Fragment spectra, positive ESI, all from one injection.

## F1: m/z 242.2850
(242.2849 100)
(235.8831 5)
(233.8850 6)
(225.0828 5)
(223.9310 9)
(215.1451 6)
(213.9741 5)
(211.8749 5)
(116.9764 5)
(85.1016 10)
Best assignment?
Composition C16H36N+; not identified further. Retention 7.5 min.

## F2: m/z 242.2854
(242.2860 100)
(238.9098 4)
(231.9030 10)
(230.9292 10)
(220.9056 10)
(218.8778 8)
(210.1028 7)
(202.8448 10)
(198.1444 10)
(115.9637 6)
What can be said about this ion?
Ion formula probably C16H36N+. Retention 7.5 min.

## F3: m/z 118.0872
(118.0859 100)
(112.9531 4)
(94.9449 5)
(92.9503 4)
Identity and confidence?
Ion formula probably C5H12NO2+. This scan alone may not settle the call. Retention 7.8 min.

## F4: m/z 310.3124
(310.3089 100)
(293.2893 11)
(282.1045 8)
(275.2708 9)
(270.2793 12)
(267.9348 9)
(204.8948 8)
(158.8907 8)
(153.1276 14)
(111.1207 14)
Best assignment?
Ion formula probably C20H40NO+. This scan alone may not settle the call. Retention 7.8 min.

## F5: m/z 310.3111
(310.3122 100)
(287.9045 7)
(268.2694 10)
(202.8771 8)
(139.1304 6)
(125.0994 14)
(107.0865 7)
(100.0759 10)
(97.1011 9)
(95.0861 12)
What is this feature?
Ion formula probably C20H40NO+. Retention 7.8 min.

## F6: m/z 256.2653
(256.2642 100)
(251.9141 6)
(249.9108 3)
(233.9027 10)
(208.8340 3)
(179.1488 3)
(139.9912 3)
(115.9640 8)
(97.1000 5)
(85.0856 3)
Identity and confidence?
Ion formula probably C16H34NO+. This spectrum alone may not be enough to confirm it. Retention 7.8 min.

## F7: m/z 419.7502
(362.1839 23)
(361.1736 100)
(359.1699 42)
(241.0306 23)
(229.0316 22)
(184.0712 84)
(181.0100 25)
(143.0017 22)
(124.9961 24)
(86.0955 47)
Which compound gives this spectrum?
No confident formula. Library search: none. Retention 7.8 min.

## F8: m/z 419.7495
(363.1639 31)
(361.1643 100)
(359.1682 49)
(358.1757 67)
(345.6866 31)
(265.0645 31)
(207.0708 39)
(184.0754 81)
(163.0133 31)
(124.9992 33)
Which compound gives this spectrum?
No confident formula. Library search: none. Retention 7.9 min.

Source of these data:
Species: Mus musculus
Mass spectrometer: maXis
Material: serum
Treatment: poly I:C, no Streptococcus
Study: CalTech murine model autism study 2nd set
